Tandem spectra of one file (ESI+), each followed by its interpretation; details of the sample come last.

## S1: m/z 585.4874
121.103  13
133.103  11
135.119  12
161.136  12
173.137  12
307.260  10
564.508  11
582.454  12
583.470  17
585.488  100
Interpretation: Tentative composition C38H65O4+. This scan alone may not settle the call. tR 13.4 min.

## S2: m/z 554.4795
76.038  13
97.101  12 = C7H13+
219.212  23 = C16H27+
237.223  14 = C16H29O+
264.272  56 = C18H34N+
312.254  100 = C18H34NO3+
313.258  13
330.265  47 = C18H36NO4+
536.502  29
554.478  35 = precursor
Interpretation: Tentatively CC(C)CCCCCCCCCCCC(=O)OC(CCCCCCCCCCC(C)C)CC(=O)NCC(=O)O or a related isomer (C33H63NO5, [M+H]+). Likely class: Carboxylic acids and derivatives. (p = 0.52). tR 13.4 min.
Candidates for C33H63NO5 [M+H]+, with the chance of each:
  CC(C)CCCCCCCCCCCC(=O)OC(CCCCCCCCCCC(C)C)CC(=O)NCC(=O)O: 15%
  Topostin B-553, CCCCCCCCCCCCCC(CC(=O)NCC(=O)O)OC(=O)CCCCCCCCCCCC(C)C: 10%
  something else: 75%

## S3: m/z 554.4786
83.084  18
237.222  40 = C16H29O+
252.265  25
264.271  41 = C18H34N+
282.286  30
312.255  100 = C18H34NO3+
330.264  26 = C18H36NO4+
536.506  37
538.517  34
554.476  34 = precursor
Interpretation: Tentative composition C33H64NO5+. (p = 0.58). tR 13.5 min.
Candidates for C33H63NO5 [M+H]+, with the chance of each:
  Topostin B-553, CCCCCCCCCCCCCC(CC(=O)NCC(=O)O)OC(=O)CCCCCCCCCCCC(C)C: 15%
  2-(9-tetradecanoyloxyheptadecanoylamino)acetic acid, CCCCCCCCCCCCCC(=O)OC(CCCCCCCC)CCCCCCCC(=O)NCC(=O)O: 5%
  something else: 80%

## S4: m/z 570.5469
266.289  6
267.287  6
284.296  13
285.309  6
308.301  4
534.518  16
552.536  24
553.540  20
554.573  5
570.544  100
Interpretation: C35H72NO4+; most likely C35H71NO4 as [M+H]+. No structure assigned. tR 13.5 min.

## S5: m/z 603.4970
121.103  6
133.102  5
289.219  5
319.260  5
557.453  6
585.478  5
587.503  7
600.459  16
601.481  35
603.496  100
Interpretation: Neutral losses: C2H6O to 557.453. tR 13.5 min.

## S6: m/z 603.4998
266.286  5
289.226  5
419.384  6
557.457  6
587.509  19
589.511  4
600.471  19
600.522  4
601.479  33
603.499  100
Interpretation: Neutral losses: C2H6O to 557.457. tR 13.5 min.

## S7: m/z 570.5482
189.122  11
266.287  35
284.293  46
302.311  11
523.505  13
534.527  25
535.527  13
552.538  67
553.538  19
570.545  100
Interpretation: Tentative composition C35H72NO4+. tR 13.5 min.

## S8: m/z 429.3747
163.114  13 = C11H15O+
165.092  58 = C10H13O2+
166.097  12
186.108  9
191.111  16
205.097  9
374.330  9
427.265  10
427.312  17
429.376  100 = precursor
Interpretation: Tentative composition C29H49O2+. (p = 0.82). tR 13.5 min.

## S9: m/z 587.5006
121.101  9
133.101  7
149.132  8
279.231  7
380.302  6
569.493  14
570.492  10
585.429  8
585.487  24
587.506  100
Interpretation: Tentative composition C38H67O4+. This scan alone may not settle the call. tR 13.6 min.

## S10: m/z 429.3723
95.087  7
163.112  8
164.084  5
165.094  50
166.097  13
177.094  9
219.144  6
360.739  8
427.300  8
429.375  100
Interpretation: Tentative composition C29H49O2+. tR 13.6 min.

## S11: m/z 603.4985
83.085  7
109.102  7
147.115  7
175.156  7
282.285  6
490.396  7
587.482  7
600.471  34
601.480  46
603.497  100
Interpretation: Fragments with one fitting formula: 109.102 C8H13+, 83.085 C6H11+. tR 13.6 min.

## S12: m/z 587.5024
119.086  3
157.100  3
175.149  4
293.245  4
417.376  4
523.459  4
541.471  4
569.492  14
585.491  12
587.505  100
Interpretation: Tentative composition C38H67O4+. This scan alone may not settle the call. tR 13.6 min.

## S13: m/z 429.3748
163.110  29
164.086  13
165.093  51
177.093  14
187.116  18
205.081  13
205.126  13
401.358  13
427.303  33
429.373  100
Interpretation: Ion formula C29H49O2+; adduct and structure open. tR 13.6 min.

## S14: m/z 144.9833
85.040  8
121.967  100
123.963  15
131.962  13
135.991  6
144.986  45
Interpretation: Tentative composition C5H2N2NaS+. This scan alone may not settle the call. Much of the strong signal is not assigned to this ion. tR 13.6 min.

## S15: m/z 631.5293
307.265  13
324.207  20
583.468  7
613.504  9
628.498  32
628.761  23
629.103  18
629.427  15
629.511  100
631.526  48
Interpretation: Tentative composition C40H71O5+. This scan alone may not settle the call. tR 13.6 min.

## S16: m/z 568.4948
76.040  16 = C2H6NO2+
109.102  5 = C8H13+
233.226  6 = C17H29+
234.229  4
251.239  19 = C17H31O+
326.271  100 = C19H36NO3+
327.275  9
344.281  31 = C19H38NO4+
345.281  4
568.491  27 = precursor
Interpretation: Tentatively CC(C)CCCCCCCCCCCC(=O)OC(CCCCCCCCCCCC(C)C)CC(=O)NCC(=O)O or a related isomer (C34H65NO5, [M+H]+). Likely class: Carboxylic acids and derivatives. (p = 0.54). tR 13.7 min.
Candidates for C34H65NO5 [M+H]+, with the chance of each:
  CC(C)CCCCCCCCCCCC(=O)OC(CCCCCCCCCCCC(C)C)CC(=O)NCC(=O)O: 54%
  CCCCCCCCCCCCCCC(CC(=O)NCC(=O)O)OC(=O)CCCCCCCCCCCC(C)C: 5%
  something else: 41%

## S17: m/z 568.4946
76.039  15 = C2H6NO2+
251.238  15 = C17H31O+
282.277  6
326.272  100 = C19H36NO3+
327.274  13
344.282  42 = C19H38NO4+
345.292  6
566.478  6
566.545  5
568.489  29
Interpretation: Tentatively CC(C)CCCCCCCCCCCC(=O)OC(CCCCCCCCCCCC(C)C)CC(=O)NCC(=O)O or a related isomer (C34H65NO5, [M+H]+). Likely class: Carboxylic acids and derivatives. (p = 0.55). tR 13.7 min.
Candidates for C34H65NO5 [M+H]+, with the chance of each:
  CC(C)CCCCCCCCCCCC(=O)OC(CCCCCCCCCCCC(C)C)CC(=O)NCC(=O)O: 55%
  CCCCCCCCCCCCCCC(CC(=O)NCC(=O)O)OC(=O)CCCCCCCCCCCC(C)C: 5%
  something else: 40%

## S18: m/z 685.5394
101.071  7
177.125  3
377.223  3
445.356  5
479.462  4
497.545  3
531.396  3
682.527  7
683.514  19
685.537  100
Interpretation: Fragments with one fitting formula: 101.071 C4H9N2O+. tR 13.7 min.

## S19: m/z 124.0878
76.887  3
84.081  2 = C5H10N+ (loss of CN2)
107.062  3 = C6H7N2+ (loss of NH3)
124.087  100 = precursor
Interpretation: C6H10N3+; most likely C6H9N3 as [M+H]+. No structure assigned. (p = 0.92). tR 13.7 min.
Candidates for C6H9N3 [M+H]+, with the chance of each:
  benzene-1,2,4-triamine, Nc1ccc(N)c(N)c1: 37%
  benzene-1,3,5-triamine, Nc1cc(N)cc(N)c1: 14%
  1,2,3,4-tetrahydrocyclopenta[c]pyrazol-4-amine, NC1C=CC2=C1CNN2: 3%
  something else: 46%

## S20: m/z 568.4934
76.039  18 = C2H6NO2+
233.228  14 = C17H29+
251.237  11 = C17H31O+
310.307  14
326.271  100 = C19H36NO3+
327.271  32
344.280  33 = C19H38NO4+
565.558  16
566.447  19
568.496  54 = precursor
Interpretation: Tentative composition C34H66NO5+. (p = 0.58). tR 13.7 min.
Candidates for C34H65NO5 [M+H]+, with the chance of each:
  CC(C)CCCCCCCCCCCC(=O)OC(CCCCCCCCCCCC(C)C)CC(=O)NCC(=O)O: 11%
  something else: 89%

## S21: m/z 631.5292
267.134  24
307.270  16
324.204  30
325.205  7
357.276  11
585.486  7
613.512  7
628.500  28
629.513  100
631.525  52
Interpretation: Candidate ion formulas, none certain: C35H71N2O7+ (69% of fragment height). tR 13.8 min.

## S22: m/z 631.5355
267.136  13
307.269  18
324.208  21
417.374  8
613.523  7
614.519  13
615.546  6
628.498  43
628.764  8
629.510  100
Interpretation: Tentative composition C40H71O5+. This scan alone may not settle the call. tR 13.8 min.

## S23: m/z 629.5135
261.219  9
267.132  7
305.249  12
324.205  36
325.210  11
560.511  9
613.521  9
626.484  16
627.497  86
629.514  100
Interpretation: Tentative composition C40H69O5+. Another ion of the same compound would help confirm this. tR 13.8 min.

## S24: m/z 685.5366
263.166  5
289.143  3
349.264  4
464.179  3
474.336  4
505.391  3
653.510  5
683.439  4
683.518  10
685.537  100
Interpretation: Neutral losses: CH4O to 653.510. tR 13.8 min.

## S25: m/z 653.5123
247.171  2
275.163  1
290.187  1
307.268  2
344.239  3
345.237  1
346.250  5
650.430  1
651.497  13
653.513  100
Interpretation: Candidate ion formulas, none certain: C37H69N2O7+ (92% of fragment height). tR 13.8 min.

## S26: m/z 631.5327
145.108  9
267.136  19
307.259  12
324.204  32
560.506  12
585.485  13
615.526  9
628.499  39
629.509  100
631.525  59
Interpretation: Fragments with one fitting formula: 145.108 C5H13N4O+. tR 13.8 min.

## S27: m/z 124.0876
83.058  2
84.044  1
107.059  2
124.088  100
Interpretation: Ion formula C6H10N3+; adduct and structure open. This scan alone may not settle the call. tR 13.9 min.

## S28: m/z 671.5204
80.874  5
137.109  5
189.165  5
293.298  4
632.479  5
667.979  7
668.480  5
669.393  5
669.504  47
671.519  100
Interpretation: Fragments with one fitting formula: 137.109 C8H13N2+. Candidate ion formulas, none certain: C44H67N2O3+ (46% of fragment height). tR 13.9 min.

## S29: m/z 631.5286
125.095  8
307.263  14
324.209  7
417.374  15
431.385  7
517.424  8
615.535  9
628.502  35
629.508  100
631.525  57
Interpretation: Candidate ion formulas, none certain: C35H71N2O7+ (77% of fragment height). tR 14.0 min.

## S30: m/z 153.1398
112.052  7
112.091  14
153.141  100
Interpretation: Tentative composition C9H17N2+. This scan alone may not settle the call. tR 14.1 min.

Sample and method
Sample origin: Mus musculus
Acquired on: maXis
Sample: time: 6 months; treatment: high-fat diet; method: reverse phase C18, ESI positive, maXis Impact HD; antibiotics: none; health: obese, CD8KO; extract: ethanol-water (9:1); material: feces; genotype: Cd8a knockout; strain: C57Bl/6
Study: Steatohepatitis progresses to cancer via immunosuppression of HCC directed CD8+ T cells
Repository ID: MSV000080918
